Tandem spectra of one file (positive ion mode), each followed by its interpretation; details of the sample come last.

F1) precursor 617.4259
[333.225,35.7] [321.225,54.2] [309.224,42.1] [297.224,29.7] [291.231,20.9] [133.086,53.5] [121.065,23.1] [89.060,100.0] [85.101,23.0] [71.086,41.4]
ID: Tentatively Nonoxynol-9, CCCCCCCCCc1ccc(OCCOCCOCCOCCOCCOCCOCCOCCOCCO)cc1 (C33H60O10, [M+H]+). Class: Phenol ethers. It comes off at 4.7 min.
Fragment ions: 291.231 C19H31O2+ | 133.086 C6H13O3+ | 121.065 C8H9O+ | 89.060 C4H9O2+ | 85.101 C6H13+ | 71.086 C5H11+
Ranked candidates for C33H60O10 [M+H]+: Nonoxynol-9, CCCCCCCCCc1ccc(OCCOCCOCCOCCOCCOCCOCCOCCOCCO)cc1, p=70% | CCC(C)CC(C)(CC)c1ccc(OCCOCCOCCOCCOCCOCCOCCOCCOCCO)cc1, p=4% | none of these, p=26%

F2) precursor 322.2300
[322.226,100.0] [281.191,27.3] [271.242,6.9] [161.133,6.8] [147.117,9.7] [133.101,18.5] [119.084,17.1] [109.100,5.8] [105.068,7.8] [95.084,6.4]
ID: By mass alone: 161.133 C12H17+, 147.117 C11H15+, 133.101 C10H13+. No formula scored well. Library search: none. It comes off at 4.6 min.

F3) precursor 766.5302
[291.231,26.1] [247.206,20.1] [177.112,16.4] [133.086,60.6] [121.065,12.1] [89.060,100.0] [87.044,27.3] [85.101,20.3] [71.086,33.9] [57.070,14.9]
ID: [M+NH4]+ of C39H72O13; a weak lead is CCCCCCCCCc1ccc(OCCOCCOCCOCCOCCOCCOCCOCCOCCOCCOCCOCCO)cc1 or something close to it. It comes off at 4.7 min.
Fragment ions: 291.231 C19H31O2+ | 247.206 C17H27O+ | 177.112 C8H17O4+ | 133.086 C6H13O3+ | 121.065 C8H9O+ | 89.060 C4H9O2+ | 87.044 C4H7O2+ | 85.101 C6H13+ | 71.086 C5H11+ | 57.070 C4H9+
Ranked candidates for C39H72O13 [M+NH4]+: CCCCCCCCCc1ccc(OCCOCCOCCOCCOCCOCCOCCOCCOCCOCCOCCOCCO)cc1, p=33% | CCCCCCC(C)(C)c1ccc(OCCOCCOCCOCCOCCOCCOCCOCCOCCOCCOCCOCCO)cc1, p=4% | none of these, p=63%

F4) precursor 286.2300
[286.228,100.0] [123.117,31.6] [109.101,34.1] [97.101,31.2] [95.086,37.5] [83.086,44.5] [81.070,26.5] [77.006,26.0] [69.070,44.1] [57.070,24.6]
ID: By mass alone: 123.117 C9H15+, 109.101 C8H13+, 97.101 C7H13+, 95.086 C7H11+, 83.086 C6H11+, 81.070 C6H9+, 69.070 C5H9+, 57.070 C4H9+. No formula scored well. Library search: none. It comes off at 4.6 min.

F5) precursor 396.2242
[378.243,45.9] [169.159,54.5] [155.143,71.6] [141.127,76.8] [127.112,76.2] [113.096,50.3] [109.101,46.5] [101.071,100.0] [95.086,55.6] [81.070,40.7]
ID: By mass alone: 109.101 C8H13+, 101.071 C4H9N2O+, 95.086 C7H11+, 81.070 C6H9+. Formula candidates: C18H30N5O5+ (score 0.09, explains 91%). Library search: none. It comes off at 4.6 min.

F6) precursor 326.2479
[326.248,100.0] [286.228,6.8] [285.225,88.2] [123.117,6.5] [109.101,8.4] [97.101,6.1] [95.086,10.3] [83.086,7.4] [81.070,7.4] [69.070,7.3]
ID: Ion formula probably C22H32NO+. It comes off at 4.7 min.

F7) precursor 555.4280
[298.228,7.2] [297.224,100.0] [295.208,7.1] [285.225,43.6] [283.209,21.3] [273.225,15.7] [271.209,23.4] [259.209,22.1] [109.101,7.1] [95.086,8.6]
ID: By mass alone: 109.101 C8H13+, 95.086 C7H11+. No formula scored well. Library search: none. It comes off at 4.6 min.

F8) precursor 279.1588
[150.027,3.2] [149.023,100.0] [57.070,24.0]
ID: [M+H]+ of C16H22O4; a weak lead is Dibutyl phthalate, CCCCOC(=O)c1ccccc1C(=O)OCCCC or something close to it. Class: Benzene and substituted derivatives. It comes off at 4.7 min.
Fragment ions: 149.023 C8H5O3+ loss of C8H18O | 57.070 C4H9+
Ranked candidates for C16H22O4 [M+H]+: Dibutyl phthalate, CCCCOC(=O)c1ccccc1C(=O)OCCCC, p=55% | Diisobutyl phthalate, CC(C)COC(=O)c1ccccc1C(=O)OCC(C)C, p=11% | none of these, p=34%

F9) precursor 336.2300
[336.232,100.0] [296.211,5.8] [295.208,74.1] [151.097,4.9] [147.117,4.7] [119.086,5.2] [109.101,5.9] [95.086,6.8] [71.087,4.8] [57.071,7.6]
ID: Ion formula probably C23H30NO+. A better scan would help confirm this. It comes off at 4.6 min.

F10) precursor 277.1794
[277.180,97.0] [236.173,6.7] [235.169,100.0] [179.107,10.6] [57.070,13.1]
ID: [M+H]+ of C17H24O3; a weak lead is (2,6-ditert-butyl-4-formylphenyl) acetate, CC(=O)Oc1c(C(C)(C)C)cc(C=O)cc1C(C)(C)C or something close to it. It comes off at 4.5 min.
Fragment ions: 277.180 precursor | 235.169 C15H23O2+ loss of C2H2O | 179.107 C11H15O2+ loss of C6H10O | 57.070 C4H9+
Ranked candidates for C17H24O3 [M+H]+: (2,6-ditert-butyl-4-formylphenyl) acetate, CC(=O)Oc1c(C(C)(C)C)cc(C=O)cc1C(C)(C)C, p=27% | (2,4-ditert-butyl-6-formylphenyl) acetate, CC(=O)Oc1c(C=O)cc(C(C)(C)C)cc1C(C)(C)C, p=5% | (3,6-ditert-butyl-2-formylphenyl) acetate, CC(=O)Oc1c(C(C)(C)C)ccc(C(C)(C)C)c1C=O, p=3% | CC(=O)OC=C1C=C(C(C)(C)C)C(=O)C(C(C)(C)C)=C1, p=3% | none of these, p=62%

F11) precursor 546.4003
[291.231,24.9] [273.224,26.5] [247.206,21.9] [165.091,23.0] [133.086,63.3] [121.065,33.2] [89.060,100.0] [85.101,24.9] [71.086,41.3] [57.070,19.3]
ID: [M+NH4]+ of C29H52O8; a weak lead is CCCCCCCCCc1ccc(OCCOCCOCCOCCOCCOCCOCCO)cc1 or something close to it. Class: Benzene and substituted derivatives. It comes off at 4.8 min.
Fragment ions: 291.231 C19H31O2+ | 247.206 C17H27O+ | 165.091 C10H13O2+ | 121.065 C8H9O+ | 85.101 C6H13+ | 71.086 C5H11+ | 57.070 C4H9+
Ranked candidates for C29H52O8 [M+NH4]+: CCCCCCCCCc1ccc(OCCOCCOCCOCCOCCOCCOCCO)cc1, p=22% | CCCCCCC(C)(C)c1ccc(OCCOCCOCCOCCOCCOCCOCCO)cc1, p=18% | none of these, p=60%

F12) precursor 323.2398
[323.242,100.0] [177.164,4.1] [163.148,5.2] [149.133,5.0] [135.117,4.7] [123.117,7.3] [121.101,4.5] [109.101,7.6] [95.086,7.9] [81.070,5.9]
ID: By mass alone: 163.148 C12H19+, 149.133 C11H17+, 135.117 C10H15+, 123.117 C9H15+, 121.101 C9H13+, 109.101 C8H13+, 95.086 C7H11+, 81.070 C6H9+. Formula candidates: C20H35OS+ (score 0.32, explains 100%). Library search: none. It comes off at 4.7 min.

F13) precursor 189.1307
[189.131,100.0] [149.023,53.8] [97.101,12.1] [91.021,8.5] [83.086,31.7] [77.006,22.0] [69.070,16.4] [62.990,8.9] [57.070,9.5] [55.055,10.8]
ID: Ion C10H21OS+, likely [M+H]+ of C10H20OS; structure open. It comes off at 4.6 min.
Fragment ions: 189.131 precursor | 97.101 C7H13+ loss of C3H8OS | 91.021 C3H7OS+ loss of C7H14 | 83.086 C6H11+ loss of C4H10OS | 77.006 C2H5OS+ loss of C8H16 | 69.070 C5H9+ loss of C5H12OS | 62.990 CH3OS+ loss of C9H18 | 57.070 C4H9+ loss of C6H12OS | 55.055 C4H7+ loss of C6H14OS

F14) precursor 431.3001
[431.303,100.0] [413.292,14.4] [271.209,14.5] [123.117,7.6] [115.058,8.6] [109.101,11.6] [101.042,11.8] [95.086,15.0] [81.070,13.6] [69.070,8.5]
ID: By mass alone: 123.117 C9H15+, 109.101 C8H13+, 95.086 C7H11+, 81.070 C6H9+, 69.070 C5H9+. No formula scored well. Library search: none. It comes off at 4.5 min.

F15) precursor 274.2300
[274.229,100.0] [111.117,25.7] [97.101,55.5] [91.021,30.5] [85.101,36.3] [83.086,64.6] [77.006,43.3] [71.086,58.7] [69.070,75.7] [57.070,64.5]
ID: By mass alone: 111.117 C8H15+, 97.101 C7H13+, 85.101 C6H13+, 83.086 C6H11+, 71.086 C5H11+, 69.070 C5H9+, 57.070 C4H9+. No formula scored well. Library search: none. It comes off at 4.6 min.

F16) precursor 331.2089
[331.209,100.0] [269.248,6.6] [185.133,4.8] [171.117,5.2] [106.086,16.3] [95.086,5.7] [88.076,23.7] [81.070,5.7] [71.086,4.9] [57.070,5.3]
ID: By mass alone: 171.117 C13H15+, 106.086 C4H12NO2+, 95.086 C7H11+, 88.076 C4H10NO+, 81.070 C6H9+, 71.086 C5H11+, 57.070 C4H9+. No formula scored well. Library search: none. It comes off at 4.6 min.

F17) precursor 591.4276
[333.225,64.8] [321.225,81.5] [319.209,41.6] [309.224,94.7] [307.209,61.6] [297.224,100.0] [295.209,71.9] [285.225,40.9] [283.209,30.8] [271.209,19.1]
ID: No formula scored well. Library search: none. It comes off at 4.6 min.

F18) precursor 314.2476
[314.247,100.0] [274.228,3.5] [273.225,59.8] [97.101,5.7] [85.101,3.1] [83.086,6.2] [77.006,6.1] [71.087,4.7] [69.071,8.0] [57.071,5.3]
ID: Ion formula probably C21H32NO+. A better scan would help confirm this. It comes off at 4.8 min.

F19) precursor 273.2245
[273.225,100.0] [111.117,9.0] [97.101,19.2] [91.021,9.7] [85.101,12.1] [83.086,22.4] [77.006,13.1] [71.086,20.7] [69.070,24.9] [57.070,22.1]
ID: By mass alone: 111.117 C8H15+, 97.101 C7H13+, 85.101 C6H13+, 83.086 C6H11+, 71.086 C5H11+, 69.070 C5H9+, 57.070 C4H9+. Formula candidates: C16H33OS+ (score 0.37, explains 96%). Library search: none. It comes off at 4.7 min.

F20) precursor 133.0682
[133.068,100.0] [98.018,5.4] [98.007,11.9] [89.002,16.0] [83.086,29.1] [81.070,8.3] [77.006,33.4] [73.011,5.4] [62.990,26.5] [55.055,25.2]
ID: Ion formula probably C6H13OS+. It comes off at 4.6 min.
Fragment ions: 133.068 precursor | 83.086 C6H11+ loss of H2OS | 81.070 C6H9+ loss of H4OS | 77.006 C2H5OS+ loss of C4H8 | 73.011 C3H5S+ loss of C3H8O | 62.990 CH3OS+ loss of C5H10 | 55.055 C4H7+ loss of C2H6OS
Ranked candidates for C6H12OS [M+H]+: 1-sulfinylhexane, CCCCCC=S=O, p=16% | 3-methyl-1-sulfinylpentane, CCC(C)CC=S=O, p=4% | none of these, p=80%

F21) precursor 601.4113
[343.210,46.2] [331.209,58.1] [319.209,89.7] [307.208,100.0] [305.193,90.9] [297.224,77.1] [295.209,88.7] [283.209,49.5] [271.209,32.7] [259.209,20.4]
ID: No formula scored well. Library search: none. It comes off at 4.5 min.

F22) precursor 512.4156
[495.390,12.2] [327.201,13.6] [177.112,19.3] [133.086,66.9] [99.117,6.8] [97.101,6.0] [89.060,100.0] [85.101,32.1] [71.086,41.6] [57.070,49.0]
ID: [M+NH4]+ of C26H54O8; a weak lead is Dodecylheptaglycol, CCCCCCCCCCCCOCCOCCOCCOCCOCCOCCOCCO or something close to it. Class: Organooxygen compounds. It comes off at 4.7 min.
Fragment ions: 495.390 C26H55O8+ loss of NH3 | 327.201 C14H31O8+ loss of C12H27N | 177.112 C8H17O4+ | 133.086 C6H13O3+ | 99.117 C7H15+ | 97.101 C7H13+ | 89.060 C4H9O2+ | 85.101 C6H13+ | 71.086 C5H11+ | 57.070 C4H9+
Ranked candidates for C26H54O8 [M+NH4]+: Dodecylheptaglycol, CCCCCCCCCCCCOCCOCCOCCOCCOCCOCCOCCO, p=54% | none of these, p=46%

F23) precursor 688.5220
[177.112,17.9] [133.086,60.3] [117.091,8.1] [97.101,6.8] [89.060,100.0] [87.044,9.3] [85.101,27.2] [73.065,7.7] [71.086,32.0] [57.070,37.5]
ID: [M+NH4]+ of C34H70O12; a weak lead is CCCCCCCCCCCCOCCOCCOCCOCCOCCOCCOCCOCCOCCOCCOCCO or something close to it. Class: Organooxygen compounds. It comes off at 4.6 min.
Fragment ions: 177.112 C8H17O4+ | 133.086 C6H13O3+ | 117.091 C6H13O2+ | 97.101 C7H13+ | 89.060 C4H9O2+ | 87.044 C4H7O2+ | 85.101 C6H13+ | 73.065 C4H9O+ | 71.086 C5H11+ | 57.070 C4H9+
Ranked candidates for C34H70O12 [M+NH4]+: CCCCCCCCCCCCOCCOCCOCCOCCOCCOCCOCCOCCOCCOCCOCCO, p=57% | none of these, p=43%

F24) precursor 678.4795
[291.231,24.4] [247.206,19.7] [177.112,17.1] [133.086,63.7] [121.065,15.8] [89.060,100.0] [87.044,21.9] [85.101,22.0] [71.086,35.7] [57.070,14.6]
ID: [M+NH4]+ of C35H64O11; a weak lead is CCCCCCCCCc1ccc(OCCOCCOCCOCCOCCOCCOCCOCCOCCOCCO)cc1 or something close to it. Class: Phenol ethers. It comes off at 4.7 min.
Fragment ions: 291.231 C19H31O2+ | 247.206 C17H27O+ | 177.112 C8H17O4+ | 133.086 C6H13O3+ | 121.065 C8H9O+ | 89.060 C4H9O2+ | 87.044 C4H7O2+ | 85.101 C6H13+ | 71.086 C5H11+ | 57.070 C4H9+
Ranked candidates for C35H64O11 [M+NH4]+: CCCCCCCCCc1ccc(OCCOCCOCCOCCOCCOCCOCCOCCOCCOCCO)cc1, p=18% | CCCCCCC(C)(C)c1ccc(OCCOCCOCCOCCOCCOCCOCCOCCOCCOCCO)cc1, p=14% | CC(C)CC(C)CC(C)c1ccc(OCCOCCOCCOCCOCCOCCOCCOCCOCCOCCO)cc1, p=6% | none of these, p=62%

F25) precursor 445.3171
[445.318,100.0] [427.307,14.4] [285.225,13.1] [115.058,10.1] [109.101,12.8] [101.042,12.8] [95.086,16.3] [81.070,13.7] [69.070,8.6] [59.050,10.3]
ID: Precursor loses H2O to 427.307. By mass alone: 109.101 C8H13+, 95.086 C7H11+, 81.070 C6H9+, 69.070 C5H9+, 59.050 C3H7O+. No formula scored well. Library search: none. It comes off at 4.7 min.

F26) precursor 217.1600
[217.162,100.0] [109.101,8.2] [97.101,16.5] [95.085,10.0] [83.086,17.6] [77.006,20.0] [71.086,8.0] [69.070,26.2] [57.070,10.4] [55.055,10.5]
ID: Ion C12H25OS+, likely [M+H]+ of C12H24OS; structure open. It comes off at 4.6 min.
Fragment ions: 217.162 precursor | 109.101 C8H13+ loss of C4H12OS | 97.101 C7H13+ loss of C5H12OS | 95.085 C7H11+ loss of C5H14OS | 83.086 C6H11+ loss of C6H14OS | 77.006 C2H5OS+ loss of C10H20 | 71.086 C5H11+ loss of C7H14OS | 69.070 C5H9+ loss of C7H16OS | 57.070 C4H9+ loss of C8H16OS | 55.055 C4H7+ loss of C8H18OS

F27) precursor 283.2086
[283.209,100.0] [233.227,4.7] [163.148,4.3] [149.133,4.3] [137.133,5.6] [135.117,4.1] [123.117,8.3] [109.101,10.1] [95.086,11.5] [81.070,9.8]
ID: Ion formula probably C17H31OS+. It comes off at 4.5 min.
Fragment ions: 283.209 precursor | 233.227 C17H29+ loss of H2OS | 163.148 C12H19+ loss of C5H12OS | 149.133 C11H17+ loss of C6H14OS | 137.133 C10H17+ loss of C7H14OS | 135.117 C10H15+ loss of C7H16OS | 123.117 C9H15+ loss of C8H16OS | 109.101 C8H13+ loss of C9H18OS | 95.086 C7H11+ loss of C10H20OS | 81.070 C6H9+

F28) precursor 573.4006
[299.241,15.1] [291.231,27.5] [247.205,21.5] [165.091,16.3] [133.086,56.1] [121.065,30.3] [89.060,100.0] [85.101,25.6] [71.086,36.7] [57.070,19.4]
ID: [M+H]+ of C31H56O9; a weak lead is CCCCCCCCCc1ccc(OCCOCCOCCOCCOCCOCCOCCOCCO)cc1 or something close to it. Class: Phenol ethers. It comes off at 4.8 min.
Fragment ions: 291.231 C19H31O2+ | 247.205 C17H27O+ | 165.091 C10H13O2+ | 121.065 C8H9O+ | 85.101 C6H13+ | 71.086 C5H11+ | 57.070 C4H9+
Ranked candidates for C31H56O9 [M+H]+: CCCCCCCCCc1ccc(OCCOCCOCCOCCOCCOCCOCCOCCO)cc1, p=24% | CCCCCCC(C)(C)c1ccc(OCCOCCOCCOCCOCCOCCOCCOCCO)cc1, p=6% | CCC(C)CCC(CC)c1ccc(OCCOCCOCCOCCOCCOCCOCCOCCO)cc1, p=3% | none of these, p=67%

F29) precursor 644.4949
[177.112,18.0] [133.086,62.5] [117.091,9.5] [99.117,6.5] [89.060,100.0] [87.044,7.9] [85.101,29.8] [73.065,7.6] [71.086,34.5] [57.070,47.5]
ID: [M+NH4]+ of C32H66O11; a weak lead is CCCCCCCCCCCCOCCOCCOCCOCCOCCOCCOCCOCCOCCOCCO or something close to it. Class: Organooxygen compounds. It comes off at 4.6 min.
Fragment ions: 177.112 C8H17O4+ | 133.086 C6H13O3+ | 117.091 C6H13O2+ | 99.117 C7H15+ | 89.060 C4H9O2+ | 87.044 C4H7O2+ | 85.101 C6H13+ | 73.065 C4H9O+ | 71.086 C5H11+ | 57.070 C4H9+
Ranked candidates for C32H66O11 [M+NH4]+: CCCCCCCCCCCCOCCOCCOCCOCCOCCOCCOCCOCCOCCOCCO, p=54% | none of these, p=46%

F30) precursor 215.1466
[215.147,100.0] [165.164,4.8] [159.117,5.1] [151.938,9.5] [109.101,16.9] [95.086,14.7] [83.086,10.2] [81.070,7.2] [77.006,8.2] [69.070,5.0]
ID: Ion formula probably C12H23OS+. It comes off at 4.6 min.
Fragment ions: 215.147 precursor | 165.164 C12H21+ loss of H2OS | 109.101 C8H13+ loss of C4H10OS | 95.086 C7H11+ loss of C5H12OS | 83.086 C6H11+ loss of C6H12OS | 81.070 C6H9+ loss of C6H14OS | 77.006 C2H5OS+ loss of C10H18 | 69.070 C5H9+ loss of C7H14OS

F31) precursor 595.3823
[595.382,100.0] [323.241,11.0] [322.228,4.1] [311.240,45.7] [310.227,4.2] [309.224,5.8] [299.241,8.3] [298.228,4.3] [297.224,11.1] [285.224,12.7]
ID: Ion formula C31H56NaO9+; adduct and structure open. This ion alone may not settle the call. It comes off at 4.7 min.

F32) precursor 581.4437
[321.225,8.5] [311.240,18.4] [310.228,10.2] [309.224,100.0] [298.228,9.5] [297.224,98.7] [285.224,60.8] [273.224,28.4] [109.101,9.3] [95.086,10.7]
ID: By mass alone: 109.101 C8H13+, 95.086 C7H11+. No formula scored well. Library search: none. It comes off at 4.7 min.

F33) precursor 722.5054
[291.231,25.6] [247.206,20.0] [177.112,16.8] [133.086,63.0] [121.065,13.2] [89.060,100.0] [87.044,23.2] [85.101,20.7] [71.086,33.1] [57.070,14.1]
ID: [M+NH4]+ of C37H68O12; a weak lead is CCCCCCCCCc1ccc(OCCOCCOCCOCCOCCOCCOCCOCCOCCOCCOCCO)cc1 or something close to it. Class: Phenol ethers. It comes off at 4.7 min.
Fragment ions: 291.231 C19H31O2+ | 247.206 C17H27O+ | 177.112 C8H17O4+ | 133.086 C6H13O3+ | 121.065 C8H9O+ | 89.060 C4H9O2+ | 87.044 C4H7O2+ | 85.101 C6H13+ | 71.086 C5H11+ | 57.070 C4H9+
Ranked candidates for C37H68O12 [M+NH4]+: CCCCCCCCCc1ccc(OCCOCCOCCOCCOCCOCCOCCOCCOCCOCCOCCO)cc1, p=37% | CCCCCCC(C)(C)c1ccc(OCCOCCOCCOCCOCCOCCOCCOCCOCCOCCOCCO)cc1, p=11% | CCC(C)CCC(CC)c1ccc(OCCOCCOCCOCCOCCOCCOCCOCCOCCOCCOCCO)cc1, p=6% | none of these, p=46%

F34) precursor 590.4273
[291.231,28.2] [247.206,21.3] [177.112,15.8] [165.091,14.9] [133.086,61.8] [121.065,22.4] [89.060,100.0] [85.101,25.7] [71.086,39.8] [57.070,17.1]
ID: [M+NH4]+ of C31H56O9; a weak lead is CCCCCCCCCc1ccc(OCCOCCOCCOCCOCCOCCOCCOCCO)cc1 or something close to it. Class: Phenol ethers. It comes off at 4.7 min.
Fragment ions: 291.231 C19H31O2+ | 247.206 C17H27O+ | 165.091 C10H13O2+ | 121.065 C8H9O+ | 85.101 C6H13+ | 71.086 C5H11+ | 57.070 C4H9+
Ranked candidates for C31H56O9 [M+NH4]+: CCCCCCCCCc1ccc(OCCOCCOCCOCCOCCOCCOCCOCCO)cc1, p=30% | CCCCCCC(C)(C)c1ccc(OCCOCCOCCOCCOCCOCCOCCOCCO)cc1, p=20% | none of these, p=50%

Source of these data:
Source given for the study: environmental samples
MS platform: Q Exactive
Preparation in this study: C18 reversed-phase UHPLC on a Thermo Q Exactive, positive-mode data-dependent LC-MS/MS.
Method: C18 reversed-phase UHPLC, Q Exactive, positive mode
Title: EMP 500 Metabolomics
MassIVE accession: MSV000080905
